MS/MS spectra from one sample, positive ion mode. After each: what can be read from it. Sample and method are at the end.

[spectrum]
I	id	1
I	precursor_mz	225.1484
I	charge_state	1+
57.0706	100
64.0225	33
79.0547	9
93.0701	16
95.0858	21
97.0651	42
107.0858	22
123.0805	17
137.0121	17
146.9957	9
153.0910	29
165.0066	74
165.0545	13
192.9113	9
Fragments with one fitting formula: 107.0858 C8H11+, 95.0858 C7H11+, 93.0701 C7H9+, 79.0547 C6H7+, 57.0706 C4H9+. It comes off at 212 s.

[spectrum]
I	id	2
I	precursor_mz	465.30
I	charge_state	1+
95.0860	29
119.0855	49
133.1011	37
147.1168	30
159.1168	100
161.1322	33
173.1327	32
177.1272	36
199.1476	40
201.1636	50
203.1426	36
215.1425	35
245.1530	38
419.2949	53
Fragments with one fitting formula: 173.1327 C13H17+, 161.1322 C12H17+, 119.0855 C9H11+, 95.0860 C7H11+. It comes off at 213 s.

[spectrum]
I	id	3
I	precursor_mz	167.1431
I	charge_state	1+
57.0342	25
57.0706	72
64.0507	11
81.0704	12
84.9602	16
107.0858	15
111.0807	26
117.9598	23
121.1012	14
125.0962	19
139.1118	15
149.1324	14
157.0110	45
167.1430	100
Fragments with one fitting formula: 149.1324 C11H17+, 107.0858 C8H11+, 81.0704 C6H9+, 57.0706 C4H9+, 57.0342 C3H5O+. It comes off at 215 s.

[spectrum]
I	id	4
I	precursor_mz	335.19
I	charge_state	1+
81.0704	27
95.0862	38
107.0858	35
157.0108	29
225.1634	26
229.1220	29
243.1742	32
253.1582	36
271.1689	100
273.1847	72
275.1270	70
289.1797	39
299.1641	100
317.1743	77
Fragments with one fitting formula: 107.0858 C8H11+, 95.0862 C7H11+, 81.0704 C6H9+. It comes off at 215 s.

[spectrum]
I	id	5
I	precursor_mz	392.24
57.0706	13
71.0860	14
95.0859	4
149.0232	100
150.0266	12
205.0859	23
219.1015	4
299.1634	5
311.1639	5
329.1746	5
Fragments with one fitting formula: 71.0860 C5H11+, 57.0706 C4H9+. It comes off at 217 s.

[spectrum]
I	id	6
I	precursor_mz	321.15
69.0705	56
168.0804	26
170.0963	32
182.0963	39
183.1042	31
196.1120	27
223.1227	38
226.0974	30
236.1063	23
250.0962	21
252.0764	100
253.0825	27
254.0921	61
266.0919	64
Fragments with one fitting formula: 69.0705 C5H9+. It comes off at 217 s.

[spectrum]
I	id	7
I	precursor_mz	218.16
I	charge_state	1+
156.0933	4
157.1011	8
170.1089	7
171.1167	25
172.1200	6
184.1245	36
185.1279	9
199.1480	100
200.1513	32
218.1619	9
Unassigned. It comes off at 219 s.

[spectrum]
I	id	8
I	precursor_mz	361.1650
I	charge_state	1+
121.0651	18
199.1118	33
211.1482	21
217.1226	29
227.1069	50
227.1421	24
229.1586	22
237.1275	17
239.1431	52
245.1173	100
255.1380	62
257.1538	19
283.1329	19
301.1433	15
No confident match or formula. It comes off at 221 s.

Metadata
Species: Euphorbiaceae
Acquired on: Q-Exactive Plus
Preparation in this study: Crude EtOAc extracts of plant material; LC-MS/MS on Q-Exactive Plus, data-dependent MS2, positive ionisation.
Material: plant crude extract
Setting: New Caledonia
Method: Q-Exactive Plus, ddMS2, positive mode
Extract: ethyl acetate
Project: New Caledonian Euphorbiaceae part2
Accession: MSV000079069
